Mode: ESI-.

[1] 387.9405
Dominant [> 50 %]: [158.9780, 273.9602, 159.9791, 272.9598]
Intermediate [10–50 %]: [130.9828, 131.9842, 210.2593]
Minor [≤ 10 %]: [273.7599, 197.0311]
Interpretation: Likely inorganic or metal-containing ion. (p = 0.80). Retention time: 624 s. CE 30.

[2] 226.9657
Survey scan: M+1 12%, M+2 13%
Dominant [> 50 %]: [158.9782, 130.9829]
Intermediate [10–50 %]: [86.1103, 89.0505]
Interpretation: Likely inorganic or metal-containing ion. (p = 0.65). Retention time: 621 s. CE 30.

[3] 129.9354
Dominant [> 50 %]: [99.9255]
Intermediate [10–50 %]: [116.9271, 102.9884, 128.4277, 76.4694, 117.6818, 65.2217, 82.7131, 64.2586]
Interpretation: Likely inorganic or metal-containing ion. (p = 0.80). Retention time: 621 s. CE 30.

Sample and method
Mass spectrometer: Thermo Q Exactive HF hybrid Orbitrap
Study design: HEK293T cells transfected with GFP or SCCPDH-Myc were treated with DMSO or the CF corrector VX-445 to probe the off-target SCCPDH. Untargeted metabolomics tests whether SCCPDH overexpression alters amino acid metabolism and whether VX-445 gives opposite changes.
Run type: pooled QC
Sample: material: HEK cells; chromatography: HILIC; XBridge BEH Amide (100 x 2.1mm,2.5um)
Data set: Photoaffinity ligand of Cystic Fibrosis corrector VX-445 identifies SCCPDH as an off-target
